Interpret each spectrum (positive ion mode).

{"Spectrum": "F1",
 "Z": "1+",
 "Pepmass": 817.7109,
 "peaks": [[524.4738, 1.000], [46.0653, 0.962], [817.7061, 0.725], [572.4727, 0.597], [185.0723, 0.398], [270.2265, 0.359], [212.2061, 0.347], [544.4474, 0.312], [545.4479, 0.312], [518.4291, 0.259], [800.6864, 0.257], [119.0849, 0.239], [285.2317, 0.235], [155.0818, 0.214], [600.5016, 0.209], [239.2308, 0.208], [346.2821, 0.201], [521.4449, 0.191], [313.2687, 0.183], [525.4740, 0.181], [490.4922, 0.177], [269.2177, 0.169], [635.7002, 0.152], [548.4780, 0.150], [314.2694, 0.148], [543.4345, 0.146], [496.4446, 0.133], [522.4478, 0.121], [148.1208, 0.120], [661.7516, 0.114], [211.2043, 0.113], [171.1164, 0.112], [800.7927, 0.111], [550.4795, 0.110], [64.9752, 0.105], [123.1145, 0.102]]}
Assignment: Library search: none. No formula scored well. Neutral losses: NH3 to 800.6864. By mass alone: 171.1164 C13H15+, 119.0849 C9H11+, 46.0653 C2H8N+.

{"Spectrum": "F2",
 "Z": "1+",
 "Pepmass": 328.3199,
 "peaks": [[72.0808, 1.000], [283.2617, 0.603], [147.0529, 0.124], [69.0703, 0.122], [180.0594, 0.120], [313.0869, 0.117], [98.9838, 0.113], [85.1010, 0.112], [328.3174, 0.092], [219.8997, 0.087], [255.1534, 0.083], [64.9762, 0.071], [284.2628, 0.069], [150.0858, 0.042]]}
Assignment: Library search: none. Candidate ion formulas, none certain: C20H42NO2+ (40% of fragment height). Neutral losses: C2H7N to 283.2617. By mass alone: 85.1010 C6H13+, 72.0808 C4H10N+, 69.0703 C5H9+.

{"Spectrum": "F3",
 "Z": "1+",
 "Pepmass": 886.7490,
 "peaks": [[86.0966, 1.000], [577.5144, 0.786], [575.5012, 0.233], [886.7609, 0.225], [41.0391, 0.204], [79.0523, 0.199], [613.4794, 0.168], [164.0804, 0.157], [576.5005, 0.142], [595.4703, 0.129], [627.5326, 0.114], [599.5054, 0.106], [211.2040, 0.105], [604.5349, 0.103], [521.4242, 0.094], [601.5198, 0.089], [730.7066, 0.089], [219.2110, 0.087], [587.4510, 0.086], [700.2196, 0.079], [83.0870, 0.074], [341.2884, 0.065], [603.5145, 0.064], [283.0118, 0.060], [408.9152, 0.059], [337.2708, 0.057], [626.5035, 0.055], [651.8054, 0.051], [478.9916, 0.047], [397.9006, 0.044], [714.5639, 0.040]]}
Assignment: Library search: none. No formula scored well. By mass alone: 86.0966 C5H12N+, 41.0391 C3H5+. Commonly read as 86.0966 (leucine or isoleucine immonium), though other structures fit.

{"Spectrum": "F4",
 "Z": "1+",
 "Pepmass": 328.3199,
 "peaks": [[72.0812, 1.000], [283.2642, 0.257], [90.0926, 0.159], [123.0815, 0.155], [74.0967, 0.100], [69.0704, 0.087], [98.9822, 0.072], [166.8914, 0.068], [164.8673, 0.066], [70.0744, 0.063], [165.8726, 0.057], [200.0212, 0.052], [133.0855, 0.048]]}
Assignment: Ion C20H42NO2+, likely [M+H]+ of C20H41NO2; structure open. This scan alone may not settle the call.
Chance of each structure for C20H41NO2 [M+H]+: 2-(dimethylamino)ethyl hexadecanoate, CCCCCCCCCCCCCCCC(=O)OCCN(C)C, p=0.13; 1-(dimethylamino)ethyl hexadecanoate, CCCCCCCCCCCCCCCC(=O)OC(C)N(C)C, p=0.08; none of these, p=0.79
Annotated peaks: 283.2642 = C18H35O2+ loss of C2H7N; 123.0815 = C8H11O+; 74.0967 = C4H12N+; 72.0812 = C4H10N+; 69.0704 = C5H9+

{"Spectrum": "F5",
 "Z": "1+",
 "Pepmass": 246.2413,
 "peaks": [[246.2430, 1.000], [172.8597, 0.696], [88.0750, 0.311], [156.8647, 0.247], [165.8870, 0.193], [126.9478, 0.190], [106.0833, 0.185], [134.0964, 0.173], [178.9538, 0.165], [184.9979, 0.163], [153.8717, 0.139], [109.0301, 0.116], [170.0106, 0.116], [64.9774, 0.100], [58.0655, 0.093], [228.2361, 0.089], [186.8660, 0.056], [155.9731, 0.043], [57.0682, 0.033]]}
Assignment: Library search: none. No formula scored well. By mass alone: 88.0750 C4H10NO+, 58.0655 C3H8N+.

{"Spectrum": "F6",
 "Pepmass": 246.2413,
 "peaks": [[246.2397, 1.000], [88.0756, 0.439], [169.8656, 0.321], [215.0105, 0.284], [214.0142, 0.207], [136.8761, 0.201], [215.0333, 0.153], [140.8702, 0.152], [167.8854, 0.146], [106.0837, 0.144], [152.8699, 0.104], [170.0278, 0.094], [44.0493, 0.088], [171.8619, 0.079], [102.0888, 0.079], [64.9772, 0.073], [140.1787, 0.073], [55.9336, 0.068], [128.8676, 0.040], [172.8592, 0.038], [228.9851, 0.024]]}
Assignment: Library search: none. No formula scored well. By mass alone: 88.0756 C4H10NO+, 44.0493 C2H6N+.

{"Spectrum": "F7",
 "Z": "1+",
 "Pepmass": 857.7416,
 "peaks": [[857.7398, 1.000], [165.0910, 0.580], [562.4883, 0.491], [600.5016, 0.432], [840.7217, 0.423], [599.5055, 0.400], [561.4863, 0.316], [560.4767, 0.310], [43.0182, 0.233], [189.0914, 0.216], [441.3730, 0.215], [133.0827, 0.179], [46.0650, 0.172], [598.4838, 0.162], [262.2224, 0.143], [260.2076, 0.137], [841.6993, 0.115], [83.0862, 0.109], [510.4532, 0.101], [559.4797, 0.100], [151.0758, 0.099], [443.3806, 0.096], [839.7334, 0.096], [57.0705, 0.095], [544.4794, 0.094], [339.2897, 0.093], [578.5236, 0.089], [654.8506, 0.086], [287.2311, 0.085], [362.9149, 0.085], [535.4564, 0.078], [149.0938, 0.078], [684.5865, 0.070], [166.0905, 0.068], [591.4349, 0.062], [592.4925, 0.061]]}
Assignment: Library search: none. No formula scored well. Neutral losses: H2O to 839.7334. By mass alone: 83.0862 C6H11+, 57.0705 C4H9+, 46.0650 C2H8N+, 43.0182 C2H3O+.

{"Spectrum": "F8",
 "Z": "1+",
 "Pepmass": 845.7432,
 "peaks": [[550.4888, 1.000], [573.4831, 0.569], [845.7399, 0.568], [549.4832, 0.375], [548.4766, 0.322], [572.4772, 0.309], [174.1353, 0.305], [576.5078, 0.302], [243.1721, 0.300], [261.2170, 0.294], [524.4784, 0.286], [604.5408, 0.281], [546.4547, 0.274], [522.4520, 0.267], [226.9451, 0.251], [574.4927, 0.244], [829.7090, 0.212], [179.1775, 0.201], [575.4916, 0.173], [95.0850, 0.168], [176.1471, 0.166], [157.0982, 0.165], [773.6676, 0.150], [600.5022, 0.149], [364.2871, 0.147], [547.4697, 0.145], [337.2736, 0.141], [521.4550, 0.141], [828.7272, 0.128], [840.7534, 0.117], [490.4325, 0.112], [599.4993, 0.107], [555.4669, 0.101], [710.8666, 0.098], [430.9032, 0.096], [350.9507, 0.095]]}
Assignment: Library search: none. No formula scored well. By mass alone: 95.0850 C7H11+.

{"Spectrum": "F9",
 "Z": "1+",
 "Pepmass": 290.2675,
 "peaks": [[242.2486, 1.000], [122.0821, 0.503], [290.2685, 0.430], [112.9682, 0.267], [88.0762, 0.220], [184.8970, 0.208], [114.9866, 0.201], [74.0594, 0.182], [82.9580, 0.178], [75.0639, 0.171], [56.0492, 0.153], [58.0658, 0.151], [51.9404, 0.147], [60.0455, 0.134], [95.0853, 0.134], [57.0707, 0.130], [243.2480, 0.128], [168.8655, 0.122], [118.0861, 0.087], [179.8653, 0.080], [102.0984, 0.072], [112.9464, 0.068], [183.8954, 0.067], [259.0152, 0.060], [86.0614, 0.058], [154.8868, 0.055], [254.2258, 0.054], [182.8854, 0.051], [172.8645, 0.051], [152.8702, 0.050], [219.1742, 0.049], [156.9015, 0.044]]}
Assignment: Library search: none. Candidate ion formulas, none certain: C16H36NO3+ (55% of fragment height). Under C16H36NO3+: fragment formulas: 242.2486 C15H32NO+, 122.0821 C4H12NO3+, 118.0861 C5H12NO2+, 95.0853 C7H11+, 88.0762 C4H10NO+, 74.0594 C3H8NO+, 60.0455 C2H6NO+, 58.0658 C3H8N+, 57.0707 C4H9+, 56.0492 C3H6N+.

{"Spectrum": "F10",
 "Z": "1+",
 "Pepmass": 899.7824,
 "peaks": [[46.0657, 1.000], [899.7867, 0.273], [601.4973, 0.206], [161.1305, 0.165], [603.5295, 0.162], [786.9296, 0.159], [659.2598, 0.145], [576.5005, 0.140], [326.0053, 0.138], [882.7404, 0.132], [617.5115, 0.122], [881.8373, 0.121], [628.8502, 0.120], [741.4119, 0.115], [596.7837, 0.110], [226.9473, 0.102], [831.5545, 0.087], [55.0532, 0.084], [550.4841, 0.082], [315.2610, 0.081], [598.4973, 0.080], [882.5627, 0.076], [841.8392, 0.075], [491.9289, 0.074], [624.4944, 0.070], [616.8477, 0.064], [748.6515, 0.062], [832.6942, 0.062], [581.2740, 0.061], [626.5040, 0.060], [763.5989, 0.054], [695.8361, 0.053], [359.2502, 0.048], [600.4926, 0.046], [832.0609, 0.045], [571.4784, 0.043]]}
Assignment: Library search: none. No formula scored well. By mass alone: 55.0532 C4H7+, 46.0657 C2H8N+.

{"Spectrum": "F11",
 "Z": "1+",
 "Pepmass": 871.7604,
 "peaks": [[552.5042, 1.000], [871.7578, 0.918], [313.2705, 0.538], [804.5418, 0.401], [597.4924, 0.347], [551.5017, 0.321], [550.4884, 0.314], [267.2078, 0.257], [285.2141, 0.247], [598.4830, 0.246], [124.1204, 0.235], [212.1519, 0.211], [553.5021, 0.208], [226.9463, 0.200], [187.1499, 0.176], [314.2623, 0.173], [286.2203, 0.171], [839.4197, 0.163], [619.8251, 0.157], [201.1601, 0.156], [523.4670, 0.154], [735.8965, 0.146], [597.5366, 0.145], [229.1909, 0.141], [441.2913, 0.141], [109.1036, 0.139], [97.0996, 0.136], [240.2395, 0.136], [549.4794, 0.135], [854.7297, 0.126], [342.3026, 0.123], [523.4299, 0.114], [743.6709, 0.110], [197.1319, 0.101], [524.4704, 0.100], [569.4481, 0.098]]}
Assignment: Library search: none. No formula scored well. Neutral losses: NH3 to 854.7297.

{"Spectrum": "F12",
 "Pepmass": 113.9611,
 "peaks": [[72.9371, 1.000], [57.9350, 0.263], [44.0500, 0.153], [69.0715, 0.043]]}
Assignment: Reads as inorganic or metal-containing ion.

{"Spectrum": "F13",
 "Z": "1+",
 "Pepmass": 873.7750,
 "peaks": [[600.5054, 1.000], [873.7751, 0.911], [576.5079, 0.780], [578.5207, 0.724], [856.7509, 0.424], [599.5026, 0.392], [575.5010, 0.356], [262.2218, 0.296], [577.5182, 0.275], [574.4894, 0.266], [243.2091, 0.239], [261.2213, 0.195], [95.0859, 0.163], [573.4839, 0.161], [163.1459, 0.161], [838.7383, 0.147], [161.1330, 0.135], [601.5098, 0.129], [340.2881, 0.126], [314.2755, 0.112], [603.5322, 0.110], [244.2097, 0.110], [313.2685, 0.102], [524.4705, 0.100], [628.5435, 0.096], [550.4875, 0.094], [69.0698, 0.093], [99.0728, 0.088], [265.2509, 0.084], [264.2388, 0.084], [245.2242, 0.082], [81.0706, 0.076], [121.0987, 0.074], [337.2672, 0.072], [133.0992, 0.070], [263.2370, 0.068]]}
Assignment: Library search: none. No formula scored well. Neutral losses: NH3 to 856.7509, H2O + NH3 to 838.7383. By mass alone: 161.1330 C12H17+, 95.0859 C7H11+, 81.0706 C6H9+, 69.0698 C5H9+.

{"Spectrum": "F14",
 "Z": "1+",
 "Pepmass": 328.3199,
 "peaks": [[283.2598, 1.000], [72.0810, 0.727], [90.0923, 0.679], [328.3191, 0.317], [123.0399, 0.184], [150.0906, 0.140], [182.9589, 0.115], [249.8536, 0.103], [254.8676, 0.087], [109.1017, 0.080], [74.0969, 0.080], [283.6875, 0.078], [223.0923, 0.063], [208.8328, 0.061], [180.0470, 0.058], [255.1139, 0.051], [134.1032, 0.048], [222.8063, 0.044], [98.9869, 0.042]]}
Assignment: Tentative composition C20H42NO2+. The call may need more than this one scan.

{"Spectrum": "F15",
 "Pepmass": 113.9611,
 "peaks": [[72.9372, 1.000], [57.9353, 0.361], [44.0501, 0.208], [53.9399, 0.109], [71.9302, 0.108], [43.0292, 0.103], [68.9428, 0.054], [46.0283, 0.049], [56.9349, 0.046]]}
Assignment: Reads as inorganic or metal-containing ion.

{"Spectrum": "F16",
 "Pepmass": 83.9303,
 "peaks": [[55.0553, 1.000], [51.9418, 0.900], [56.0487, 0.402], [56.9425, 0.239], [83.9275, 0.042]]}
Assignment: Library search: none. No formula scored well.

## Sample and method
Source: Homo sapiens
Acquired on: 6545 Q-TOF LC/MS
Title: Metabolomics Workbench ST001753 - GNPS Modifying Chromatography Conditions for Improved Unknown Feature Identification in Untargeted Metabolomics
